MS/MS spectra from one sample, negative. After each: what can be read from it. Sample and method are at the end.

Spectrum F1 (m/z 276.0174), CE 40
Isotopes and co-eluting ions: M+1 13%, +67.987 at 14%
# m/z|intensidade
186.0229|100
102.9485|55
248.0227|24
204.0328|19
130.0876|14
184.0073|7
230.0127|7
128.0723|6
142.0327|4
Precursor loses CO to 248.0227. Retention 2.5 min.

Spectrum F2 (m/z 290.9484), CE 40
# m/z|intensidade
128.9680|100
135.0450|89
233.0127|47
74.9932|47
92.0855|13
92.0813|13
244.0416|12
Likely inorganic or metal-containing ion. This scan alone may not settle the call. Estimated probability 0.78. The spectrum may be mixed. Retention 2.5 min.

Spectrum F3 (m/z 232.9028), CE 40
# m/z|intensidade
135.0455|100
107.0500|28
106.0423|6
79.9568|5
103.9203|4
Likely inorganic or metal-containing ion. This scan alone may not settle the call. Estimated probability 0.78. The spectrum may be mixed. Retention 2.5 min.

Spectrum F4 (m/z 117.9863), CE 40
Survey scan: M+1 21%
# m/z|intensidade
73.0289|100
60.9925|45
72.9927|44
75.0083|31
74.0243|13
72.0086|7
Ion formula C3HO5-; adduct and structure open. The selected precursor is its M+1 isotope peak. Retention 2.5 min.

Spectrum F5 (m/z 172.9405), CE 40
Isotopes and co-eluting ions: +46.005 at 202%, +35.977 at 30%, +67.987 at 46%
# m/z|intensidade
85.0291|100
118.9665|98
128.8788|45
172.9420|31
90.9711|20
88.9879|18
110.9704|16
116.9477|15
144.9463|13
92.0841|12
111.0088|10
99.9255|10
Likely inorganic or metal-containing ion. Estimated probability 0.80. Retention 2.6 min.

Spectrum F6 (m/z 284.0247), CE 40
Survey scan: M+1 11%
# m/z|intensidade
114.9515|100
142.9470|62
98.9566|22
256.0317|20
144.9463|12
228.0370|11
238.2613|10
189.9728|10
Likely inorganic or metal-containing ion. Estimated probability 0.80. Retention 2.6 min.

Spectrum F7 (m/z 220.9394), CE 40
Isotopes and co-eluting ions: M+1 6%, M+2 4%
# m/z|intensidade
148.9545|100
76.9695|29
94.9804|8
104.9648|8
Likely inorganic or metal-containing ion. Estimated probability 0.80. Retention 2.6 min.

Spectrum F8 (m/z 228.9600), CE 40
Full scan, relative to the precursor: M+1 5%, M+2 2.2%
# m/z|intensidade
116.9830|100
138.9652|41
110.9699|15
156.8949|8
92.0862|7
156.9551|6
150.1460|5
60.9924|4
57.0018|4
Likely inorganic or metal-containing ion. Estimated probability 0.80. Retention 2.6 min.

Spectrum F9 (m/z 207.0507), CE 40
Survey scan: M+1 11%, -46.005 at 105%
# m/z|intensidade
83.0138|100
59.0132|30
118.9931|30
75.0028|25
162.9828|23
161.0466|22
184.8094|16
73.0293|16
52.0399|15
Ion formula C7H11O7-; adduct and structure open. This scan alone may not settle the call. Estimated probability 0.97. Retention 2.6 min.
Assigned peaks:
- 59.0132 C2H3O2- (loss of C5H8O5)
- 73.0293 C3H5O2- (loss of C4H6O5)
- 83.0138 C4H3O2- (loss of C3H8O5)
- 161.0466 C6H9O5- (loss of CH2O2)

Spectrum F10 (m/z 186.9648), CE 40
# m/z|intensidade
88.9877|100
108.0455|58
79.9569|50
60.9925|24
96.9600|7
Precursor loses H3PO4 to 88.9877. Retention 2.6 min.

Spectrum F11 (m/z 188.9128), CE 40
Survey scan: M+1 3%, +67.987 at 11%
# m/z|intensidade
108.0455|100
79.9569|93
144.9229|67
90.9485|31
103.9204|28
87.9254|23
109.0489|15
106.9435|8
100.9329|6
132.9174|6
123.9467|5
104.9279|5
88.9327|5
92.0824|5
Likely inorganic or metal-containing ion. Estimated probability 0.80. Retention 2.6 min.

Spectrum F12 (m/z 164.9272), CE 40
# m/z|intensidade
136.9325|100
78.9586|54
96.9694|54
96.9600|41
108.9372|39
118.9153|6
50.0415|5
Likely inorganic or metal-containing ion. Estimated probability 0.80. Retention 2.6 min.

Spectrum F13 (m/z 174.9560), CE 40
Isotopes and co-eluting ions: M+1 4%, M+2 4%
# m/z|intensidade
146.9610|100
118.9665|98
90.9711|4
Reads as calcium adduct ion (CaC3H3O6-). Estimated probability 0.89. Retention 2.6 min.

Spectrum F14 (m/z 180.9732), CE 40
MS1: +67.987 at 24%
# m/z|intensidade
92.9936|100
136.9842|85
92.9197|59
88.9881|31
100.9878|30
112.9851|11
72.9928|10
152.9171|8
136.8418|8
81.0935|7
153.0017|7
Likely inorganic or metal-containing ion. Estimated probability 0.80. Retention 2.6 min.

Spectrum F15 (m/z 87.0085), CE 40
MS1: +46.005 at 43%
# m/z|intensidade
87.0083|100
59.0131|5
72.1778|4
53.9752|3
C3H3O3-; most likely C3H4O3 as [M-H]-. No structure assigned. Retention 2.6 min.

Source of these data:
Species: Canis lupus familiaris
Acquired on: Thermo Q Exactive Orbitrap
Preparation in this study: Serum (100 µL) precipitated with 8:1:1 acetonitrile:methanol:acetone, dried, reconstituted in 0.1% formic acid; reversed-phase C18-PFP UHPLC, Q Exactive Orbitrap, positive and negative ESI separate injections.
Material: serum
This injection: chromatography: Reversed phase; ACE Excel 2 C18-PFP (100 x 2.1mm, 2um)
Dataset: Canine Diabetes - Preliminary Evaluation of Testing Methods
